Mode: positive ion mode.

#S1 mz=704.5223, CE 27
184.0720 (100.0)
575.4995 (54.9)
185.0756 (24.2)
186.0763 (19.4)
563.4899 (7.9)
C38H75NO8P+; most likely C38H74NO8P as [M+H]+. No structure assigned. A better scan would help confirm this. The spectrum may be mixed. It comes off at 10.5 min.
Peak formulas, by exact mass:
m/z 575.4995 C37H67O4+
m/z 184.0720 C5H15NO4P+

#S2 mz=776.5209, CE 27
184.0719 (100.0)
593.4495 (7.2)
C44H75NO8P+; most likely C44H74NO8P as [M+H]+. No structure assigned. A better scan would help confirm this. The spectrum may be mixed. It comes off at 10.0 min.
Peak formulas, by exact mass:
m/z 184.0719 C5H15NO4P+

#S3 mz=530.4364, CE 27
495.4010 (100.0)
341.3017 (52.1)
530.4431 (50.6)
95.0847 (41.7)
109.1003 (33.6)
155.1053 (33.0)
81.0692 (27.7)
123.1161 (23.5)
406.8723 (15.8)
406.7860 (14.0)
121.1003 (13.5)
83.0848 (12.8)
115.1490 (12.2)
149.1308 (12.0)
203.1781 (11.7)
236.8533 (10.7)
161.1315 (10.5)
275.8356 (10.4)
Fragments with one fitting formula: 161.1315 C12H17+, 123.1161 C9H15+, 121.1003 C9H13+, 109.1003 C8H13+, 95.0847 C7H11+, 83.0848 C6H11+, 81.0692 C6H9+. No confident formula. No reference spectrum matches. The spectrum may be mixed. It comes off at 9.3 min.

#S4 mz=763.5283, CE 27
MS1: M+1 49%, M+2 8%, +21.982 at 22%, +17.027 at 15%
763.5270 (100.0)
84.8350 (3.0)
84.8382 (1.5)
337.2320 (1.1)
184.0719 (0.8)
Ion formula C42H77NaO8P+; adduct and structure open. This ion alone may not settle the call. It comes off at 8.5 min.

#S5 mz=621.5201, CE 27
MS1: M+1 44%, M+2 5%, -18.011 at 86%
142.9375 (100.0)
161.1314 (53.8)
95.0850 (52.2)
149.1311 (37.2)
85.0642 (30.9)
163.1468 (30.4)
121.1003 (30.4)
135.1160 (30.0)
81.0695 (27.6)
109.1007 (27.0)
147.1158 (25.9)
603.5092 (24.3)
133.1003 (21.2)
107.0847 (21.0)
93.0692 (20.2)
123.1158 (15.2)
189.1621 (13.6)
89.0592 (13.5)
Mass differences fit H2O to 603.5092. Fragments with one fitting formula: 161.1314 C12H17+, 147.1158 C11H15+, 135.1160 C10H15+, 133.1003 C10H13+, 123.1158 C9H15+, 121.1003 C9H13+, 109.1007 C8H13+, 107.0847 C8H11+, 95.0850 C7H11+, 93.0692 C7H9+, 89.0592 C4H9O2+, 81.0695 C6H9+. No confident formula. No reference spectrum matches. It comes off at 7.7 min.

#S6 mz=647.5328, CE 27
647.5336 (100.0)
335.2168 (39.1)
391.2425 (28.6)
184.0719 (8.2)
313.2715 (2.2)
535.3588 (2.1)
No confident formula. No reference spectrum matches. The spectrum may be mixed. It comes off at 9.5 min.

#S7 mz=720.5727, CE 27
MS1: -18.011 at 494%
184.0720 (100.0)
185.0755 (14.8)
Probably SM 34:1;O3, C39H79N2O7P, as [M+H]+. The selected precursor is its M+1 isotope peak. It comes off at 10.5 min.

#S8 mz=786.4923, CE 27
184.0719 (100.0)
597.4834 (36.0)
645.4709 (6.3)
Tentative composition C45H71NO8P+. The selected precursor is its M+2 isotope peak. The spectrum may be mixed. It comes off at 8.9 min.

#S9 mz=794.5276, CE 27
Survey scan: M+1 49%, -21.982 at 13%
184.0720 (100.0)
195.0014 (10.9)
Probably PC 36:6;O, C44H76NO9P, as [M+H]+. It comes off at 9.6 min.
Peak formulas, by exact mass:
m/z 184.0720 C5H15NO4P+

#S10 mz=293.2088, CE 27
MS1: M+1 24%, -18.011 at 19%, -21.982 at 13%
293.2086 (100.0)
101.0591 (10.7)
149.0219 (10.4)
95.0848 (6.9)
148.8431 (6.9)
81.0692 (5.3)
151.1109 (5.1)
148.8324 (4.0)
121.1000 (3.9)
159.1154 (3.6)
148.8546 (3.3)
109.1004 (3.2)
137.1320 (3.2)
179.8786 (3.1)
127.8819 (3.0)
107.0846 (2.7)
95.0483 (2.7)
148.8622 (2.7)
Tentative composition C18H29O3+. It comes off at 8.2 min.
Peak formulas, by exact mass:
m/z 293.2086 C18H29O3+ (precursor)
m/z 159.1154 C12H15+
m/z 151.1109 C10H15O+
m/z 137.1320 C10H17+
m/z 121.1000 C9H13+
m/z 109.1004 C8H13+
m/z 107.0846 C8H11+
m/z 101.0591 C5H9O2+
m/z 95.0848 C7H11+
m/z 95.0483 C6H7O+
m/z 81.0692 C6H9+

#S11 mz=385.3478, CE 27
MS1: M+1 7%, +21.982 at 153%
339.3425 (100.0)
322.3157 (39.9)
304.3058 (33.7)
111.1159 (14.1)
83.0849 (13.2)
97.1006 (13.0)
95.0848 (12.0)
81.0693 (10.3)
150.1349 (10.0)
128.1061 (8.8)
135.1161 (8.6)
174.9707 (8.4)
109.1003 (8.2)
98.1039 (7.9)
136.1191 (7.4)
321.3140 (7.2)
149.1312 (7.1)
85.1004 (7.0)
Ion formula C23H46NO3+; adduct and structure open. The selected precursor is its M+1 isotope peak. It comes off at 7.6 min.

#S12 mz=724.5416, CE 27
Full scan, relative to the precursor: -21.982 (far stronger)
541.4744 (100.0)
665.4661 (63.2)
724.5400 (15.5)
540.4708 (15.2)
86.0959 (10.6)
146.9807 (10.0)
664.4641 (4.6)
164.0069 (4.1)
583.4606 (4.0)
Tentatively the lipid SM 34:2;O2 (C39H77N2O6P, [M+Na]+). The selected precursor is its M+1 isotope peak. It comes off at 10.7 min.

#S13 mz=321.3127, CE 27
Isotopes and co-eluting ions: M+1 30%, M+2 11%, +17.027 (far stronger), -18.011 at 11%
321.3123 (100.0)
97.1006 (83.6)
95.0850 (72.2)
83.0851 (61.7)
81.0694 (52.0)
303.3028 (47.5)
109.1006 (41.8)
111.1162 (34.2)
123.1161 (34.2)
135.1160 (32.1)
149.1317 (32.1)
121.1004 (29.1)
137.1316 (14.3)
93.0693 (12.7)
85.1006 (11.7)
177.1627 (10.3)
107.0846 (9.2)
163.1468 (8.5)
C22H41O+; most likely C22H42O2 as [M+H-H2O]+. No structure assigned. Likely class: Fatty Acyls. It comes off at 8.6 min.
Peak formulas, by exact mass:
m/z 321.3123 C22H41O+ (precursor)
m/z 303.3028 C22H39+ (loss of H2O)
m/z 177.1627 C13H21+
m/z 163.1468 C12H19+
m/z 149.1317 C11H17+
m/z 137.1316 C10H17+
m/z 135.1160 C10H15+
m/z 123.1161 C9H15+
m/z 121.1004 C9H13+
m/z 111.1162 C8H15+
m/z 109.1006 C8H13+
m/z 107.0846 C8H11+
m/z 97.1006 C7H13+
m/z 95.0850 C7H11+
m/z 93.0693 C7H9+
m/z 85.1006 C6H13+
m/z 83.0851 C6H11+
m/z 81.0694 C6H9+

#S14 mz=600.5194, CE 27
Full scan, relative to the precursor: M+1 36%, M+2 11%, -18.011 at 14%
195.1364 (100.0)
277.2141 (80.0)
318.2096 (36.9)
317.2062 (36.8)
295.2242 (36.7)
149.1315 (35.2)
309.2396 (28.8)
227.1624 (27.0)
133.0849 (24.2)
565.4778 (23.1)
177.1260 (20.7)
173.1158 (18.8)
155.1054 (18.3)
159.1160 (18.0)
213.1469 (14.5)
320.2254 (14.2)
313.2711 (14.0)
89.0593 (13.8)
Tentative composition C35H70NO6+. It comes off at 9.9 min.
Peak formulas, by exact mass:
m/z 565.4778 C35H65O5+ (loss of H2O + NH3)
m/z 313.2711 C19H37O3+
m/z 309.2396 C19H33O3+
m/z 295.2242 C18H31O3+
m/z 277.2141 C18H29O2+
m/z 227.1624 C13H23O3+
m/z 213.1469 C12H21O3+
m/z 195.1364 C12H19O2+
m/z 177.1260 C12H17O+
m/z 173.1158 C9H17O3+
m/z 159.1160 C12H15+
m/z 155.1054 C9H15O2+
m/z 149.1315 C11H17+

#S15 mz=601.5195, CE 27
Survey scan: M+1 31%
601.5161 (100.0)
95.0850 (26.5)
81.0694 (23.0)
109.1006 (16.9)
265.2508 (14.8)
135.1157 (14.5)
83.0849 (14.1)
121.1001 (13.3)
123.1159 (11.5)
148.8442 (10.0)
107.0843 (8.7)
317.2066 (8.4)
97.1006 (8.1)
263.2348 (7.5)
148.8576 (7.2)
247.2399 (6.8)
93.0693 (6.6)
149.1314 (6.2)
C39H69O4+; most likely C39H70O5 as [M+H-H2O]+. No structure assigned. It comes off at 11.1 min.
Peak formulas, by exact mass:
m/z 601.5161 C39H69O4+ (precursor)
m/z 317.2066 C20H29O3+
m/z 265.2508 C18H33O+
m/z 263.2348 C18H31O+
m/z 247.2399 C18H31+
m/z 149.1314 C11H17+
m/z 135.1157 C10H15+
m/z 123.1159 C9H15+
m/z 121.1001 C9H13+
m/z 109.1006 C8H13+
m/z 107.0843 C8H11+
m/z 97.1006 C7H13+
m/z 95.0850 C7H11+
m/z 93.0693 C7H9+
m/z 83.0849 C6H11+
m/z 81.0694 C6H9+

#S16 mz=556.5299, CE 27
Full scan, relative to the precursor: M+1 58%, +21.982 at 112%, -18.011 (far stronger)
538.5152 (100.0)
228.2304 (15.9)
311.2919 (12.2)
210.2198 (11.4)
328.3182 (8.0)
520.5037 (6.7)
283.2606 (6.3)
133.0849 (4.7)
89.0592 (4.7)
Tentatively the lipid Cer 34:0;O3 (C34H69NO4, [M+H]+). It comes off at 11.6 min.
Peak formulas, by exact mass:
m/z 538.5152 C34H68NO3+ (loss of H2O)
m/z 520.5037 C34H66NO2+ (loss of 2 H2O)
m/z 328.3182 C20H42NO2+
m/z 311.2919 C20H39O2+
m/z 283.2606 C18H35O2+
m/z 228.2304 C14H30NO+
m/z 210.2198 C14H28N+

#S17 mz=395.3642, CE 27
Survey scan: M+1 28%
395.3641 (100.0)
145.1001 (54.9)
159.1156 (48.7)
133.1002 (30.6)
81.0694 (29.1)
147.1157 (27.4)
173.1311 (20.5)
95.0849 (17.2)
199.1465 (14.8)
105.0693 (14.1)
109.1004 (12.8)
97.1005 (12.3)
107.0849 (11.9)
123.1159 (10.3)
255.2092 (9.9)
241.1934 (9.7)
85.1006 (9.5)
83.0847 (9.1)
Tentative composition C29H47+. It comes off at 8.7 min.
Possible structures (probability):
Ikshusterol, CCC(CCC(C)C1CCC2C3C(O)C=C4CC(O)CCC4(C)C3CCC12C)C(C)C as [M+H-2H2O]+ 19%
Stigmast-4-ene-3,6-diol, CCC(CCC(C)C1CCC2C3CC(O)C4=CC(O)CCC4(C)C3CCC12C)C(C)C as [M+H-2H2O]+ 4%
CCC(CCC(C)C1CCC2C3C=CC4=CC=CCC4(C)C3CCC12C)C(C)C as [M+H]+ 4%
none of these 73%
Peak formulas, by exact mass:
m/z 395.3641 C29H47+ (precursor)
m/z 255.2092 C19H27+
m/z 241.1934 C18H25+
m/z 199.1465 C15H19+
m/z 173.1311 C13H17+
m/z 159.1156 C12H15+
m/z 147.1157 C11H15+
m/z 145.1001 C11H13+
m/z 133.1002 C10H13+
m/z 123.1159 C9H15+
m/z 109.1004 C8H13+
m/z 107.0849 C8H11+
m/z 105.0693 C8H9+
m/z 97.1005 C7H13+
m/z 95.0849 C7H11+
m/z 85.1006 C6H13+
m/z 83.0847 C6H11+
m/z 81.0694 C6H9+

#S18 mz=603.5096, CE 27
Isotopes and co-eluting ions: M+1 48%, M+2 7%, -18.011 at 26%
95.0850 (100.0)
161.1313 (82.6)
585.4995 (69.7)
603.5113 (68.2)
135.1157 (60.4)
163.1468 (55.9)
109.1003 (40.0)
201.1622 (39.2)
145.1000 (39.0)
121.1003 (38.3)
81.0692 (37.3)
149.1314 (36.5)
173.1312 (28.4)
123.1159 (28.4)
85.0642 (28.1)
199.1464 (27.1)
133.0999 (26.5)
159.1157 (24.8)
Mass differences fit H2O to 585.4995. Tentative formulas, best first: C42H67O2+ (96% of fragment height); C40H68NaO2+ (96% of fragment height). Assuming C42H67O2+: fragment formulas: 585.4995 C42H65O+, 201.1622 C15H21+, 199.1464 C15H19+, 173.1312 C13H17+, 163.1468 C12H19+, 161.1313 C12H17+, 159.1157 C12H15+, 149.1314 C11H17+, 145.1000 C11H13+, 135.1157 C10H15+, 133.0999 C10H13+, 123.1159 C9H15+, 121.1003 C9H13+, 109.1003 C8H13+, 95.0850 C7H11+, 85.0642 C5H9O+, 81.0692 C6H9+. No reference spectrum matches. It comes off at 7.7 min.

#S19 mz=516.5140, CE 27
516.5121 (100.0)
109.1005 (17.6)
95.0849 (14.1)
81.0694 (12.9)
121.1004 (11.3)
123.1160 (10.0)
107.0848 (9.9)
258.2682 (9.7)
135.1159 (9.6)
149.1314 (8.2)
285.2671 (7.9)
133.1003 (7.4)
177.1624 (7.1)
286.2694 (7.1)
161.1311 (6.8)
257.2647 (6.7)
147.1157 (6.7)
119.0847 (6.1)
Fragments with one fitting formula: 149.1314 C11H17+, 147.1157 C11H15+, 135.1159 C10H15+, 133.1003 C10H13+, 123.1160 C9H15+, 121.1004 C9H13+, 119.0847 C9H11+, 109.1005 C8H13+, 107.0848 C8H11+, 95.0849 C7H11+, 81.0694 C6H9+. Tentative formulas, best first: C35H66NO+ (77% of fragment height). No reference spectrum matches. The spectrum may be mixed. It comes off at 9.8 min.

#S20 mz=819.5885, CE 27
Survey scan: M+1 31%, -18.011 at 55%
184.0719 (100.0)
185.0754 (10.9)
Probably PC 36:2;O2, C44H84NO10P, as [M+H]+. The selected precursor is its M+1 isotope peak. It comes off at 8.3 min.

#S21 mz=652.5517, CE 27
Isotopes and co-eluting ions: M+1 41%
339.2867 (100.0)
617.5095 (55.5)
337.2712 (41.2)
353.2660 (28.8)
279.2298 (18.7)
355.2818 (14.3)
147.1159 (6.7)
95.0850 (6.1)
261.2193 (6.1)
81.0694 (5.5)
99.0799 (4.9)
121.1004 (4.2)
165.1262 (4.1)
Tentative composition C39H74NO6+. It comes off at 10.4 min.
Peak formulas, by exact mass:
m/z 617.5095 C39H69O5+ (loss of H2O + NH3)
m/z 355.2818 C21H39O4+
m/z 353.2660 C21H37O4+
m/z 339.2867 C21H39O3+
m/z 337.2712 C21H37O3+
m/z 279.2298 C18H31O2+
m/z 261.2193 C18H29O+
m/z 165.1262 C11H17O+
m/z 147.1159 C11H15+
m/z 121.1004 C9H13+
m/z 99.0799 C6H11O+
m/z 95.0850 C7H11+
m/z 81.0694 C6H9+

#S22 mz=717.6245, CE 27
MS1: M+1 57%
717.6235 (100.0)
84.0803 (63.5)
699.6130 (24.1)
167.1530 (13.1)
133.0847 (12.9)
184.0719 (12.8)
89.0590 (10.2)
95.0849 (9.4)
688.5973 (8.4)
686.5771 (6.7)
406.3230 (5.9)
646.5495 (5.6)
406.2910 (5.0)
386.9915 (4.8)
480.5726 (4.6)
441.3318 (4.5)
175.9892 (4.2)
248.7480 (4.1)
Mass differences fit H2O to 699.6130, CH5N to 686.5771. Fragments with one fitting formula: 95.0849 C7H11+, 89.0590 C4H9O2+, 84.0803 C5H10N+. Possible markers: 89.0590 (polyethylene glycol unit), 84.0803 (lysine or pipecolate immonium). No confident formula. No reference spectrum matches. It comes off at 8.1 min.

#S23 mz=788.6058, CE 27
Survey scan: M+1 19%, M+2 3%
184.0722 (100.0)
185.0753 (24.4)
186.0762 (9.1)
Tentative composition C44H85NO8P+. The selected precursor is its M+2 isotope peak. It comes off at 12.0 min.

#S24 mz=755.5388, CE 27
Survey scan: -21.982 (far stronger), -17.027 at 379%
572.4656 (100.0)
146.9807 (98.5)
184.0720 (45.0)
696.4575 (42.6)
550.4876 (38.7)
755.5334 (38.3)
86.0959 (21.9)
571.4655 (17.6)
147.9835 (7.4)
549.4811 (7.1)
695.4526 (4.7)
Mass differences fit C3H9N to 696.4575. Fragments with one fitting formula: 86.0959 C5H12N+. No confident formula. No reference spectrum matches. It comes off at 11.1 min.

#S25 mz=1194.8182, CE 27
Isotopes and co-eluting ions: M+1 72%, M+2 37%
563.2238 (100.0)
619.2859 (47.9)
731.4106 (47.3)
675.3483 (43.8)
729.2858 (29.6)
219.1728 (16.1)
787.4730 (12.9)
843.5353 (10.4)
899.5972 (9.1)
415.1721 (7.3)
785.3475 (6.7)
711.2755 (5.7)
Tentative composition C73H112NO12+. It comes off at 10.8 min.
Peak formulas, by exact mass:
m/z 899.5972 C56H83O9+
m/z 843.5353 C52H75O9+
m/z 787.4730 C48H67O9+
m/z 785.3475 C45H53O12+
m/z 731.4106 C44H59O9+
m/z 729.2858 C41H45O12+
m/z 675.3483 C40H51O9+
m/z 415.1721 C23H27O7+
m/z 219.1728 C15H23O+

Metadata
Species: Helicoverpa armigera
Instrument: Thermo Fusion Tribrid Orbitrap
Study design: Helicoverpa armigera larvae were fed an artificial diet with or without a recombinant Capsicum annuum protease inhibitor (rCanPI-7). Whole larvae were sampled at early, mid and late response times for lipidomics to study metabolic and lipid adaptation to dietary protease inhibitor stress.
This injection: medium: artificial diet; time: late response (48 h); material: whole larvae; treatment: artificial diet (control); method: positive mode
Data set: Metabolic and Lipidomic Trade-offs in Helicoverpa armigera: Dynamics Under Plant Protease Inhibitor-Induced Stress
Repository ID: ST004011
